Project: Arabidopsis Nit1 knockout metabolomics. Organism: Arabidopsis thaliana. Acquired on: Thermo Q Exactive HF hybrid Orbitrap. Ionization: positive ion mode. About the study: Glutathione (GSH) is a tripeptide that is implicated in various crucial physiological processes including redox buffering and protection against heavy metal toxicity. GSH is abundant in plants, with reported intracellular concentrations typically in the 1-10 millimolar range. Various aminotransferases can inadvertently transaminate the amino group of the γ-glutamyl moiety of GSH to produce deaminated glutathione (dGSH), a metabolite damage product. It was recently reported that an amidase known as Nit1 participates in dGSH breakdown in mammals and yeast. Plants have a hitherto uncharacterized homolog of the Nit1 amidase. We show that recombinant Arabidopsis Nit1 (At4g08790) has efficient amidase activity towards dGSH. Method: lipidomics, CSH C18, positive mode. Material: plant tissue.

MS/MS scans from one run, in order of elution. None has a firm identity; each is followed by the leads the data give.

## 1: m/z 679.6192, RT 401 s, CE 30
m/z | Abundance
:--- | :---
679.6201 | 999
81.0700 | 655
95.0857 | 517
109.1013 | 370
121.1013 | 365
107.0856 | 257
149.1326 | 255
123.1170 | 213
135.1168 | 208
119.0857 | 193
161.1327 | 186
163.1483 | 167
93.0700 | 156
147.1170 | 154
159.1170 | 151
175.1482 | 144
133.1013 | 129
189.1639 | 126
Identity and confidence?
Candidate ion formulas, none certain: C50H79+ (100% of fragment height). If right, neutral C50H78, [M+H]+. Assuming C50H79+: main product ions: 189.1639 C14H21+, 175.1482 C13H19+, 163.1483 C12H19+, 161.1327 C12H17+, 159.1170 C12H15+, 149.1326 C11H17+, 147.1170 C11H15+, 135.1168 C10H15+, 133.1013 C10H13+, 123.1170 C9H15+, 119.0857 C9H11+, 109.1013 C8H13+, 107.0856 C8H11+, 95.0857 C7H11+, 93.0700 C7H9+, 81.0700 C6H9+.

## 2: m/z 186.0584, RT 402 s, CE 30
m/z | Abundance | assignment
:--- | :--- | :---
186.0583 | 999 | C8H12NO2S+ (precursor)
106.0653 | 58 | C7H8N+ loss of CH4O2S
168.0480 | 20 | C8H10NOS+ loss of H2O
93.0575 | 11 | C6H7N+•
Best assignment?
Best ion formula, uncertain: C8H12NO2S+. The call may need more than this one scan.

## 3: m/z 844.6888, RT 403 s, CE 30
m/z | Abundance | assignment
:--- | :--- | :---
664.6243 | 999 | C42H82NO4+
682.6354 | 489 | C42H84NO5+
262.2532 | 293 | C18H32N+
280.2637 | 285 | C18H34NO+
646.6138 | 181 | C42H80NO3+
298.2744 | 113 | C18H36NO2+
95.0857 | 62 | C7H11+
81.0700 | 61 | C6H9+
263.2373 | 53 | C18H31O+
384.3836 | 48 | C24H50NO2+
628.6019 | 43 | 
245.2265 | 42 | C18H29+
What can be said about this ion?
A weak lead: HexCer 42:1;O4, C48H93NO10, [M+H]+.

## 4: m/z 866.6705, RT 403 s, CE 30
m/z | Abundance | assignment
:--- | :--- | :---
866.6696 | 999 | C48H93NNaO10+ (precursor)
500.3196 | 13 | C24H47NNaO8+
686.6038 | 6 | 
Annotation?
Likely formula C48H93NO10 ([M+Na]+, ion C48H93NNaO10+).

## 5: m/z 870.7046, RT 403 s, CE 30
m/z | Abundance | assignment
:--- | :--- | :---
690.6405 | 999 | C44H84NO4+
708.6511 | 387 | C44H86NO5+
262.2533 | 366 | C18H32N+
280.2638 | 338 | C18H34NO+
672.6296 | 204 | C44H82NO3+
298.2745 | 134 | C18H36NO2+
685.6153 | 129 | 
95.0857 | 106 | C7H11+
594.2797 | 99 | 
593.2744 | 96 | 
534.2587 | 91 | 
81.0701 | 91 | C6H9+
263.2372 | 72 | C18H31O+
109.1014 | 64 | C8H13+
452.4096 | 63 | C28H54NO3+
533.2554 | 57 | 
245.2263 | 53 | C18H29+
83.0857 | 50 | C6H11+
Which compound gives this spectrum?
A weak lead: HexCer 44:2;O4, C50H95NO10, [M+H]+.

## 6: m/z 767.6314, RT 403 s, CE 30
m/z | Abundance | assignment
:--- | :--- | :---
151.0756 | 999 | C9H11O2+
191.1069 | 363 | C12H15O2+
95.0857 | 228 | C7H11+
81.0700 | 222 | C6H9+
205.1226 | 203 | C13H17O2+
109.1014 | 150 | C8H13+
767.6332 | 143 | C53H83O3+ (precursor)
149.1327 | 118 | C11H17+
135.1170 | 113 | C10H15+
121.1014 | 106 | 
123.1170 | 103 | C9H15+
107.0856 | 91 | C8H11+
163.1481 | 66 | C12H19+
147.1172 | 64 | C11H15+
93.0702 | 63 | C7H9+
177.1639 | 59 | C13H21+
177.0912 | 56 | C11H13O2+
161.1327 | 56 | C12H17+
Which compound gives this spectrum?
Best ion formula, uncertain: C53H83O3+.

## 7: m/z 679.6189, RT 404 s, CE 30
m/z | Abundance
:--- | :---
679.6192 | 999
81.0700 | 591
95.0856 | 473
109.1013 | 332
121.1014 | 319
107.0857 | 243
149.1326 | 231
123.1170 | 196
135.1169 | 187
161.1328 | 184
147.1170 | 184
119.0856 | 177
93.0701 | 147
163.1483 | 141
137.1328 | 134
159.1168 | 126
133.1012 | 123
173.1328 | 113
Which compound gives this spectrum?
Candidate ion formulas, none certain: C50H79+ (100% of fragment height). If right, neutral C50H78, [M+H]+. Assuming C50H79+: fragments: 173.1328 C13H17+, 163.1483 C12H19+, 161.1328 C12H17+, 159.1168 C12H15+, 149.1326 C11H17+, 147.1170 C11H15+, 137.1328 C10H17+, 135.1169 C10H15+, 133.1012 C10H13+, 123.1170 C9H15+, 119.0856 C9H11+, 109.1013 C8H13+, 107.0857 C8H11+, 95.0856 C7H11+, 93.0701 C7H9+, 81.0700 C6H9+.

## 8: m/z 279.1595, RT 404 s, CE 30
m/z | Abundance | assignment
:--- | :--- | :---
149.0235 | 999 | C8H5O3+
What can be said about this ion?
Tentatively Dibutyl phthalate, CCCCOC(=O)c1ccccc1C(=O)OCCCC or a related isomer (C16H22O4, [M+H]+).
Chance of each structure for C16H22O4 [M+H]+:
- Dibutyl phthalate, CCCCOC(=O)c1ccccc1C(=O)OCCCC (44%)
- Diisobutyl phthalate, CC(C)COC(=O)c1ccccc1C(=O)OCC(C)C (6%)
- Octyl hydrogen phthalate, CCCCCCCCOC(=O)c1ccccc1C(=O)O (5%)
- not listed (45%)

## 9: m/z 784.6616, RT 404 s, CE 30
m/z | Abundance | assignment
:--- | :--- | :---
151.0756 | 999 | C9H11O2+
191.1069 | 389 | C12H15O2+
81.0700 | 365 | C6H9+
95.0857 | 333 | C7H11+
109.1013 | 236 | C8H13+
121.1013 | 176 | 
107.0857 | 175 | C8H11+
205.1225 | 162 | C13H17O2+
149.1325 | 152 | C11H17+
135.1170 | 150 | C10H15+
123.1171 | 126 | C9H15+
93.0701 | 118 | C7H9+
161.1325 | 99 | C12H17+
147.1172 | 95 | C11H15+
133.1013 | 87 | C10H13+
163.1483 | 85 | C12H19+
105.0700 | 81 | C8H9+
119.0858 | 76 | C9H11+
Annotation?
Best ion formula, uncertain: C53H86NO3+.

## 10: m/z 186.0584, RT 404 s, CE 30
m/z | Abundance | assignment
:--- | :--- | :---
186.0583 | 999 | C8H12NO2S+ (precursor)
106.0652 | 59 | C7H8N+ loss of CH4O2S
168.0477 | 22 | C8H10NOS+ loss of H2O
93.0574 | 10 | C6H7N+•
Which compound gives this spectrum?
Best ion formula, uncertain: C8H12NO2S+. The call may need more than this one scan.

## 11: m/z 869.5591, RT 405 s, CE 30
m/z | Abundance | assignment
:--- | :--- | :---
869.5468 | 999 | 
593.2761 | 981 | C35H37N4O5+
533.2552 | 755 | C33H33N4O3+
592.2684 | 368 | C35H36N4O5+•
459.2188 | 66 | C30H27N4O+
Identity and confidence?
Best ion formula, uncertain: C55H73N4O5+.
Chance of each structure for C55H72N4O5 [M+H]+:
- C=Cc1c(C)c2cc3nc(c4c5[nH]c(cc6nc(cc1[nH]2)C(C)=C6CC)c(C)c5C(=O)C4C(=O)OC)C(CCC(=O)OCC=C(C)CCC=C(C)CCCC(C)CCCC(C)C)C3C (in silico) (13%)
- not listed (87%)

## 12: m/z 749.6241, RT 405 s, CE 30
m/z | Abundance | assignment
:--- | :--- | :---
151.0756 | 999 | C9H11O2+
749.6229 | 796 | C53H81O2+ (precursor)
191.1068 | 400 | C12H15O2+
81.0701 | 364 | C6H9+
95.0857 | 298 | C7H11+
109.1013 | 241 | C8H13+
205.1229 | 211 | C13H17O2+
121.1014 | 177 | 
107.0857 | 167 | C8H11+
135.1172 | 150 | C10H15+
123.1169 | 141 | C9H15+
149.1327 | 140 | C11H17+
163.1481 | 105 | C12H19+
161.1327 | 103 | C12H17+
175.1484 | 90 | C13H19+
173.1328 | 87 | C13H17+
93.0701 | 86 | C7H9+
147.1172 | 86 | C11H15+
What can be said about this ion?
Best ion formula, uncertain: C53H81O2+.
Chance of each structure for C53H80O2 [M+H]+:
- Plastoquinone, CC(C)=CCCC(C)=CCCC(C)=CCCC(C)=CCCC(C)=CCCC(C)=CCCC(C)=CCCC(C)=CCCC(C)=CCC1=CC(=O)C(C)=C(C)C1=O (23%)
- CC(C)=CCCC(C)=CCCC(C)=CCCC(C)=CCCC(C)=CCCC=C(C)CCC(C)=CCCC(C)=CCCC(C)=CCC1=CC(=O)C(C)=C(C)C1=O (4%)
- not listed (73%)

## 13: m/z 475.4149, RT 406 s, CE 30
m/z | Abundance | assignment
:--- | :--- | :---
107.0492 | 999 | C7H7O+
149.0599 | 518 | C9H9O2+
163.1119 | 126 | C11H15O+
167.0705 | 74 | C9H11O3+
71.0857 | 41 | C5H11+
Identity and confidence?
[M+H]+ of C31H54O3; probably octadecyl 3-(3-tert-butyl-4-hydroxyphenyl)propanoate, CCCCCCCCCCCCCCCCCCOC(=O)CCc1ccc(O)c(C(C)(C)C)c1 or a near isomer. Class: Fatty Acyls.
Chance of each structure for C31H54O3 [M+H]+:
- octadecyl 3-(3-tert-butyl-4-hydroxyphenyl)propanoate, CCCCCCCCCCCCCCCCCCOC(=O)CCc1ccc(O)c(C(C)(C)C)c1 (71%)
- tetradecyl 3-(3,5-ditert-butyl-4-hydroxyphenyl)propanoate, CCCCCCCCCCCCCCOC(=O)CCc1cc(C(C)(C)C)c(O)c(C(C)(C)C)c1 (4%)
- not listed (25%)

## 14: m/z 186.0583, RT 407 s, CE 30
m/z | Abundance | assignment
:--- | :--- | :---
186.0583 | 999 | C8H12NO2S+ (precursor)
106.0652 | 59 | C7H8N+ loss of CH4O2S
168.0478 | 22 | C8H10NOS+ loss of H2O
93.0575 | 13 | C6H7N+•
What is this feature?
Best ion formula, uncertain: C8H12NO2S+. The call may need more than this one scan.

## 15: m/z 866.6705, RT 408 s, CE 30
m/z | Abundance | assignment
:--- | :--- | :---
866.6694 | 999 | C48H93NNaO10+ (precursor)
500.3187 | 18 | C24H47NNaO8+
686.6057 | 8 | C42H81NNaO4+
Which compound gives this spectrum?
Likely formula C48H93NO10 ([M+Na]+, ion C48H93NNaO10+).

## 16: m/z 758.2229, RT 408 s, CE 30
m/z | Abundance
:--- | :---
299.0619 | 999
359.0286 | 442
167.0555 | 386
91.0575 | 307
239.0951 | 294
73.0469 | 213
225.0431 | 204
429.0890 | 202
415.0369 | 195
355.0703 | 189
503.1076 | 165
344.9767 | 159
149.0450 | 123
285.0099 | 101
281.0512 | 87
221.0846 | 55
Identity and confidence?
Likely siloxane background ion.

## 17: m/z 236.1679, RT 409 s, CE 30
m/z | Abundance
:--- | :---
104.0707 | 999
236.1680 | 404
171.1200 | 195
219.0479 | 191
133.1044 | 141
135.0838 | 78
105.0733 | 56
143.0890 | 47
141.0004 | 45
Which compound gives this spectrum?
Candidate ion formulas, none certain: C11H26NO2S+ (79% of fragment height). Assuming C11H26NO2S+: main product ions: 171.1200 C10H19S+, 143.0890 C8H15S+, 135.0838 C6H15OS+, 133.1044 C7H17S+, 104.0707 C4H10NO2+.

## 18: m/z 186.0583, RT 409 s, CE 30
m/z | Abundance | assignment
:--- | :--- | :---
186.0583 | 999 | C8H12NO2S+ (precursor)
106.0653 | 56 | C7H8N+ loss of CH4O2S
168.0478 | 21 | C8H10NOS+ loss of H2O
93.0575 | 9 | C6H7N+•
Annotation?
Best ion formula, uncertain: C8H12NO2S+. The call may need more than this one scan.

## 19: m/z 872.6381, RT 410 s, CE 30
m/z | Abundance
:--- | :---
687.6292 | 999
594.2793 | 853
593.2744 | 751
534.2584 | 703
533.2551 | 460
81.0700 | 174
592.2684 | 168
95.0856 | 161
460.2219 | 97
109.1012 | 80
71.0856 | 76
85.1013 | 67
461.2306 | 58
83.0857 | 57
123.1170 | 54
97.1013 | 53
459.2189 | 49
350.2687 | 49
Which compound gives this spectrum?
Best ion formula, uncertain: C48H91NO10P+. The spectrum may be mixed.

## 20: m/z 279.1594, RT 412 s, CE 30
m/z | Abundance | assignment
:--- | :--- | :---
149.0234 | 999 | C8H5O3+
What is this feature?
Tentatively Dibutyl phthalate, CCCCOC(=O)c1ccccc1C(=O)OCCCC or a related isomer (C16H22O4, [M+H]+).
Chance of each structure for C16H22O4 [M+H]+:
- Dibutyl phthalate, CCCCOC(=O)c1ccccc1C(=O)OCCCC (44%)
- Diisobutyl phthalate, CC(C)COC(=O)c1ccccc1C(=O)OCC(C)C (6%)
- Octyl hydrogen phthalate, CCCCCCCCOC(=O)c1ccccc1C(=O)O (5%)
- not listed (45%)

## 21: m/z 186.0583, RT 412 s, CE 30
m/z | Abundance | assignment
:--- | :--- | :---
186.0583 | 999 | C8H12NO2S+ (precursor)
106.0653 | 58 | C7H8N+ loss of CH4O2S
168.0481 | 19 | C8H10NOS+ loss of H2O
93.0576 | 12 | C6H7N+•
Identity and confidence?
Best ion formula, uncertain: C8H12NO2S+. The call may need more than this one scan.

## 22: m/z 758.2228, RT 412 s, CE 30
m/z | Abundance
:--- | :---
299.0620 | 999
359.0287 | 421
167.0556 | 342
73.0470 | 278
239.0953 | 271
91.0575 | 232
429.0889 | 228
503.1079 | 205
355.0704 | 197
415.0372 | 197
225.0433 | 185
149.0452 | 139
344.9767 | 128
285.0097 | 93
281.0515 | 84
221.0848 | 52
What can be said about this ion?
Likely siloxane background ion.

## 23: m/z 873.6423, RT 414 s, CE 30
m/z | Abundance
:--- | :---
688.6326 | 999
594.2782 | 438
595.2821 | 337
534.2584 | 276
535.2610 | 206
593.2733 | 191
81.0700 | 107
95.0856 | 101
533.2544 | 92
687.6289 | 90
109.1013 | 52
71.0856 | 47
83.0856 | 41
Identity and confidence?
Best ion formula, uncertain: C48H91NO10P+. The selected precursor is its M+1 isotope peak.

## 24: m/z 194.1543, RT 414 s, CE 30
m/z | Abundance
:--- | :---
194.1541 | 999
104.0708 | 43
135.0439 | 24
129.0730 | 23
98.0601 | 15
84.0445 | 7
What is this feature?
Best ion formula, uncertain: C12H20NO+. The call may need more than this one scan.

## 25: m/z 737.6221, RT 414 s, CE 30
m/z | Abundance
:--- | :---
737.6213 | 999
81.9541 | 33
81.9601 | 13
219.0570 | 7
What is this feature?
Best ion formula, uncertain: C50H82NaO2+. Another ion of the same compound would help confirm this.
